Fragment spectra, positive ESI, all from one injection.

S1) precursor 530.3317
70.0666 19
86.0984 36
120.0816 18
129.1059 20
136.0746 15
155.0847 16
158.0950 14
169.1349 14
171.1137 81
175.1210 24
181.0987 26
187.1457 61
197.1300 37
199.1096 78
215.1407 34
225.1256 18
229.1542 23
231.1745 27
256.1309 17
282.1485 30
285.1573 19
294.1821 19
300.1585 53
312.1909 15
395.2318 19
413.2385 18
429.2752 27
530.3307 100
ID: Best ion formula, uncertain: C23H44N7O7+. This scan alone may not settle the call. RT = 186 s

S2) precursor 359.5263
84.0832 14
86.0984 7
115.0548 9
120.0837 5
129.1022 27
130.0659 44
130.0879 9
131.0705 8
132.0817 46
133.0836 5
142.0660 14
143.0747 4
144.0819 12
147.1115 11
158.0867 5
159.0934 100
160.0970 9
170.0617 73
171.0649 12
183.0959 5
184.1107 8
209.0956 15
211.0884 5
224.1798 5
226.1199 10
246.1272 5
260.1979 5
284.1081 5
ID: Low-mass fragments fit 130.0659 C9H8N+, 115.0548 C9H7+. Often a marker: 130.0659 (indole methylene); isomers are possible. RT = 189 s

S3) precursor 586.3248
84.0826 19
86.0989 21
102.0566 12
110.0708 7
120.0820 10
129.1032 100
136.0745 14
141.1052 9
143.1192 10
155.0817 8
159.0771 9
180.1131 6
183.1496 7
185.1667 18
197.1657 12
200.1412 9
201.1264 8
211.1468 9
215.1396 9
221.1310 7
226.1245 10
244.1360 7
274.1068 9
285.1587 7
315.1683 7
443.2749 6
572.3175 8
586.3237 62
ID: Best ion formula, uncertain: C30H44N5O7+. RT = 189 s.
Fragment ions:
  m/z 586.3237 C30H44N5O7+ (precursor)
  m/z 443.2749 C22H39N2O7+ (loss of C8H5N3)
  m/z 274.1068 C15H16NO4+
  m/z 215.1396 C10H19N2O3+
  m/z 197.1657 C11H21N2O+
  m/z 183.1496 C10H19N2O+
  m/z 180.1131 C9H14N3O+
  m/z 159.0771 C6H11N2O3+
  m/z 155.0817 C7H11N2O2+
  m/z 136.0745 C6H8N4+•
  m/z 110.0708 C5H8N3+

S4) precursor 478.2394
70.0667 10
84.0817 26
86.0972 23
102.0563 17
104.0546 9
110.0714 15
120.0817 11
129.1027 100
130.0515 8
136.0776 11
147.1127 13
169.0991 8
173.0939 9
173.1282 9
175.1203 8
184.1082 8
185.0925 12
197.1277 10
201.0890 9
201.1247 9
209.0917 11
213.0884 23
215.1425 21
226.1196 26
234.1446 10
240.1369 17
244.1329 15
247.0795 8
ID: Low-mass fragments fit 147.1127 C6H15N2O2+, 110.0714 C5H8N3+, 86.0972 C5H12N+. Often a marker: 110.0714 (histidine immonium), 86.0972 (leucine or isoleucine immonium); isomers are possible. RT = 191 s

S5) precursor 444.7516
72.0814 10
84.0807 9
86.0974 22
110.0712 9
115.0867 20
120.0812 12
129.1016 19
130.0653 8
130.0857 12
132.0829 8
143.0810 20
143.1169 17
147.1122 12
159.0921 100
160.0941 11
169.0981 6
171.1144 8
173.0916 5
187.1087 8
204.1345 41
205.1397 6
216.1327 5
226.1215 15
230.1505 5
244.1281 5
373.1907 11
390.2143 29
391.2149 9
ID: Low-mass fragments fit 173.0916 C7H13N2O3+, 159.0921 C10H11N2+, 130.0653 C9H8N+, 115.0867 C5H11N2O+, 110.0712 C5H8N3+, 84.0807 C5H10N+, 72.0814 C4H10N+. Often a marker: 159.0921 (tryptophan immonium); isomers are possible. RT = 192 s

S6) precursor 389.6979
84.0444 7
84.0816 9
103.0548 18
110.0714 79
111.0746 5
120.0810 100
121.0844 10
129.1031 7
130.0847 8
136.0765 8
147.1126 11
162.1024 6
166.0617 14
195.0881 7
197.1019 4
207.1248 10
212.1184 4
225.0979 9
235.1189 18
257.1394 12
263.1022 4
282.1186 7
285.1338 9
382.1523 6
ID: Low-mass fragments fit 162.1024 C9H12N3+, 147.1126 C6H15N2O2+, 136.0765 C8H10NO+, 110.0714 C5H8N3+, 103.0548 C8H7+, 84.0444 C4H6NO+. Often a marker: 110.0714 (histidine immonium); isomers are possible. RT = 194 s

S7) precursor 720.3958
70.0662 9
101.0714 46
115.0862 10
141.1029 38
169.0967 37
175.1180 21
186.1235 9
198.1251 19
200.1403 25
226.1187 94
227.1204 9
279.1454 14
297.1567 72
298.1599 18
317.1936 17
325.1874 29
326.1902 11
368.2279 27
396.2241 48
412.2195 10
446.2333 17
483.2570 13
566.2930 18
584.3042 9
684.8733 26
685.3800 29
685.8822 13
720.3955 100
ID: Low-mass fragments fit 141.1029 C7H13N2O+, 115.0862 C5H11N2O+, 101.0714 C4H9N2O+. RT = 194 s

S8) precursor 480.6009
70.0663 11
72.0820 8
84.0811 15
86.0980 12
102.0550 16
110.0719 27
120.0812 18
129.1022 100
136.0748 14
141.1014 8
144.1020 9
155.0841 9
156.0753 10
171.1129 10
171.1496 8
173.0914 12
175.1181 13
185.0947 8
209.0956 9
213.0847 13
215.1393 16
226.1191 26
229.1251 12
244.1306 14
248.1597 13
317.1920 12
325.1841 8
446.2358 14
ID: Low-mass fragments fit 171.1496 C9H19N2O+, 171.1129 C8H15N2O2+, 144.1020 C7H14NO2+, 102.0550 C4H8NO2+, 84.0811 C5H10N+. Often a marker: 84.0811 (lysine or pipecolate immonium); isomers are possible. RT = 194 s

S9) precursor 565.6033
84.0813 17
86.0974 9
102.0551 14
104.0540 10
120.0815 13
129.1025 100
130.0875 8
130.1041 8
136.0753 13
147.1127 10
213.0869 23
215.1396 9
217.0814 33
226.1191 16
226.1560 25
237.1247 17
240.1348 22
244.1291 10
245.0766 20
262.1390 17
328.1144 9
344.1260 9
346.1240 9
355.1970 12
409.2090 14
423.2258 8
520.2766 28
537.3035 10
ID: Low-mass fragments fit 147.1127 C6H15N2O2+, 102.0551 C4H8NO2+, 84.0813 C5H10N+. Often a marker: 84.0813 (lysine or pipecolate immonium); isomers are possible. RT = 195 s

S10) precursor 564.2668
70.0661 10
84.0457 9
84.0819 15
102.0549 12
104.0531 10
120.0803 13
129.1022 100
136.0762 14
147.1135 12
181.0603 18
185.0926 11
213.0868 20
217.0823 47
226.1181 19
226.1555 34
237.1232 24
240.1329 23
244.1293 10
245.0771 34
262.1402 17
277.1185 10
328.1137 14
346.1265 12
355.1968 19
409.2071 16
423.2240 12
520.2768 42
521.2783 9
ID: Precursor loses CO2 to 520.2768. Low-mass fragments fit 147.1135 C6H15N2O2+, 136.0762 C8H10NO+, 102.0549 C4H8NO2+. RT = 196 s

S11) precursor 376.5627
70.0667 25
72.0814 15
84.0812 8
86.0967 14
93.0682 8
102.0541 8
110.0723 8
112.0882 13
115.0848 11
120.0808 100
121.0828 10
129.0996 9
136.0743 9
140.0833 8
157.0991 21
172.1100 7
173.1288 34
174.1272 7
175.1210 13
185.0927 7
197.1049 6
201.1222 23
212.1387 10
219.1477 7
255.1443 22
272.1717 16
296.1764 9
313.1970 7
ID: Low-mass fragments fit 173.1288 C8H17N2O2+, 86.0967 C5H12N+, 84.0812 C5H10N+, 72.0814 C4H10N+. RT = 196 s

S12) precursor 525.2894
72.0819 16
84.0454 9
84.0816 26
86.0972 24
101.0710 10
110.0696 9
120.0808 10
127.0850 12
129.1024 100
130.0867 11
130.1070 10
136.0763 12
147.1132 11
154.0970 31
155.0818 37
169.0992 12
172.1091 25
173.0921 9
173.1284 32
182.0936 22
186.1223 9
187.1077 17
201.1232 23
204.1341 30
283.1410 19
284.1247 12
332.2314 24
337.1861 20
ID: Low-mass fragments fit 173.0921 C7H13N2O3+, 155.0818 C7H11N2O2+, 154.0970 C7H12N3O+, 147.1132 C6H15N2O2+, 136.0763 C8H10NO+, 130.0867 C6H12NO2+, 101.0710 C4H9N2O+. RT = 197 s

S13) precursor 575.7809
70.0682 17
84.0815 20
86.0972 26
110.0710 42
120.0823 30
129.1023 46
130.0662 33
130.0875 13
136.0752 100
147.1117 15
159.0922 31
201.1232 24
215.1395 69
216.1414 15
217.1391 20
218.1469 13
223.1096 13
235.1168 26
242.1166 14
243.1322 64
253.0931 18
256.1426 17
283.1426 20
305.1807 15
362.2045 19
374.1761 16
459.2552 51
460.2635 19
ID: Low-mass fragments fit 159.0922 C10H11N2+, 110.0710 C5H8N3+, 84.0815 C5H10N+. Often a marker: 159.0922 (tryptophan immonium), 110.0710 (histidine immonium), 84.0815 (lysine or pipecolate immonium); isomers are possible. RT = 198 s

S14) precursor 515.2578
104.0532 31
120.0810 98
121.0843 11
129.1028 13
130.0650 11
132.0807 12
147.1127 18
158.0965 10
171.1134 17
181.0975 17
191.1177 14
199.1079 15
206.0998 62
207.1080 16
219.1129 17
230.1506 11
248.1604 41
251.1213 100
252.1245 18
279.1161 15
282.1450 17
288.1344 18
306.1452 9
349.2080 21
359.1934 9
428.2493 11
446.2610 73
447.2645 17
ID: Formula candidates: C28H39N2O5S+ (92% of fragment height). Low-mass fragments fit 171.1134 C8H15N2O2+, 158.0965 C11H12N+, 147.1127 C6H15N2O2+, 132.0807 C9H10N+, 130.0650 C9H8N+. RT = 199 s

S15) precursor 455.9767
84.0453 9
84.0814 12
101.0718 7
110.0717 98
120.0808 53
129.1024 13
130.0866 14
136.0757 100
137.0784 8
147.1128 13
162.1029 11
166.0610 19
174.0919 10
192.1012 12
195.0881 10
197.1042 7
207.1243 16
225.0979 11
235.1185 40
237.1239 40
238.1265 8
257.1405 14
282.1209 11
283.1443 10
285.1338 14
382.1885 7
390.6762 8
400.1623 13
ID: Low-mass fragments fit 162.1029 C9H12N3+, 147.1128 C6H15N2O2+, 136.0757 C8H10NO+, 130.0866 C6H12NO2+, 110.0717 C5H8N3+, 84.0814 C5H10N+. Often a marker: 136.0757 (tyrosine immonium), 110.0717 (histidine immonium); isomers are possible. RT = 200 s

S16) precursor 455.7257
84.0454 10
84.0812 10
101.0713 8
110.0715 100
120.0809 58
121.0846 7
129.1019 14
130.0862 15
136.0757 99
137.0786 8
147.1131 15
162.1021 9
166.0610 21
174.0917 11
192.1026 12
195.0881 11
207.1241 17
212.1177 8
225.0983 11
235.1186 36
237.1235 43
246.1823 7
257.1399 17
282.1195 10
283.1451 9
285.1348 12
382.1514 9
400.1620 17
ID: Low-mass fragments fit 147.1131 C6H15N2O2+, 136.0757 C8H10NO+, 130.0862 C6H12NO2+, 110.0715 C5H8N3+, 101.0713 C4H9N2O+, 84.0812 C5H10N+. Often a marker: 136.0757 (tyrosine immonium), 110.0715 (histidine immonium); isomers are possible. RT = 202 s

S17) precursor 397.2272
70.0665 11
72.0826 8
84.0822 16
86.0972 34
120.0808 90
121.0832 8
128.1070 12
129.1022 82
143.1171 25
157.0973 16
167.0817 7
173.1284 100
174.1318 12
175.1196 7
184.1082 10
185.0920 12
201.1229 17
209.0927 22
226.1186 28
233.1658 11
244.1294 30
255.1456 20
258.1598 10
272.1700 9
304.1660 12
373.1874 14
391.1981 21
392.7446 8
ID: Formula candidates: C19H33N4O3S+ (74% of fragment height). Low-mass fragments fit 173.1284 C8H17N2O2+, 167.0817 C8H11N2O2+, 157.0973 C7H13N2O2+, 128.1070 C7H14NO+, 86.0972 C5H12N+. Often a marker: 86.0972 (leucine or isoleucine immonium); isomers are possible. RT = 202 s

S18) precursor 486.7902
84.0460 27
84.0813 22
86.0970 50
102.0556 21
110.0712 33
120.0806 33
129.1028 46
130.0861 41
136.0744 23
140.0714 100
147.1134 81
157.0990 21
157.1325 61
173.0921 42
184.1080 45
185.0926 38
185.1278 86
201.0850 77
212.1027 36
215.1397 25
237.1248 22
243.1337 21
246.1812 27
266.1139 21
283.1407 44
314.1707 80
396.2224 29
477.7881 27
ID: Low-mass fragments fit 173.0921 C7H13N2O3+, 147.1134 C6H15N2O2+, 140.0714 C7H10NO2+, 130.0861 C6H12NO2+, 110.0712 C5H8N3+, 102.0556 C4H8NO2+, 86.0970 C5H12N+, 84.0813 C5H10N+. Often a marker: 110.0712 (histidine immonium), 86.0970 (leucine or isoleucine immonium), 84.0813 (lysine or pipecolate immonium); isomers are possible. RT = 202 s

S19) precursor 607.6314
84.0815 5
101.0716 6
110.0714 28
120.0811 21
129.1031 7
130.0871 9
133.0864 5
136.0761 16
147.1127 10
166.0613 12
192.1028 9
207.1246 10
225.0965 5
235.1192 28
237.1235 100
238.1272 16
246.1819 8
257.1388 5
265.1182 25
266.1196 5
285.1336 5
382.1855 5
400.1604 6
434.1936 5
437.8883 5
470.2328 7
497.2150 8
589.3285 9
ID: Low-mass fragments fit 147.1127 C6H15N2O2+, 136.0761 C8H10NO+, 133.0864 C6H13O3+, 130.0871 C6H12NO2+, 110.0714 C5H8N3+, 101.0716 C4H9N2O+. Often a marker: 136.0761 (tyrosine immonium), 110.0714 (histidine immonium); isomers are possible. RT = 203 s

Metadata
Sample origin: Mus musculus
Acquired on: impact
Run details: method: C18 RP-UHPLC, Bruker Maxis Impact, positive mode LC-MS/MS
Keywords: GNPS, Metabolomics, mus musculus
Repository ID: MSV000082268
